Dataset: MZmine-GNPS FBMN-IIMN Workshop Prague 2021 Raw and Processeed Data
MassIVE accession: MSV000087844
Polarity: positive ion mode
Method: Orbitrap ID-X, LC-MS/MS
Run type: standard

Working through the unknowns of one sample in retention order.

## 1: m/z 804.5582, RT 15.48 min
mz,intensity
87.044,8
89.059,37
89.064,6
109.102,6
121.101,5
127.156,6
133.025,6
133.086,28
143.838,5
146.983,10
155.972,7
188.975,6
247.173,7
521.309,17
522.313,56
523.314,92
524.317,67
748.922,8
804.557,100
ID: No annotation.

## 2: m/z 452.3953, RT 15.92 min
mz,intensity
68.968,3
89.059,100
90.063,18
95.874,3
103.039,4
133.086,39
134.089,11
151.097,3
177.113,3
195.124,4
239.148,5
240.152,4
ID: [M+NH4]+ of C24H50O6; a weak lead is CCCCCCCCCCCCCCOCCOCCOCCOCCOCCO or something close to it. Likely class: Organooxygen compounds.
Possible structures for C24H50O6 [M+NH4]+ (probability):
- CCCCCCCCCCCCCCOCCOCCOCCOCCOCCO, p=0.42
- something else, p=0.58

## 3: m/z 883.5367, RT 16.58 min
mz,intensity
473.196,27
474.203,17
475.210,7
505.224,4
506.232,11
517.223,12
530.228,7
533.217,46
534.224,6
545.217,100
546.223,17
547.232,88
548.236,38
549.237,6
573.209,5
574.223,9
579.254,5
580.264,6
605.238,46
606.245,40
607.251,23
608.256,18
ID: Ion C55H71N4O6+, likely [M+H]+ of C55H70N4O6; structure open. Likely class: Tetrapyrroles and derivatives.
Possible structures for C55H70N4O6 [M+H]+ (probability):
- C=Cc1c(C)c2cc3nc(c4c5[nH]c(cc6nc(cc1[nH]2)C(C=O)=C6CC)c(C)c5C(=O)C4C(=O)OC)C(CCC(=O)OCC=C(C)CCCC(C)CCCC(C)CCCC(C)C)=C3C, p=0.07
- C=CC1=C(C=O)c2cc3[nH]c(cc4nc(c5c6[nH]c(cc1n2)c(C)c6C(=O)C5C(=O)OC)C(CCC(=O)OCC=C(C)CCCC(C)CCCC(C)CCCC(C)C)C4C)c(C)c3C=C, p=0.07
- something else, p=0.86

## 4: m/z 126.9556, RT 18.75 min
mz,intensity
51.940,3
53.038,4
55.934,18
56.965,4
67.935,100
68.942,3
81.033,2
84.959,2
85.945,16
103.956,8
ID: Likely inorganic or metal-containing ion.
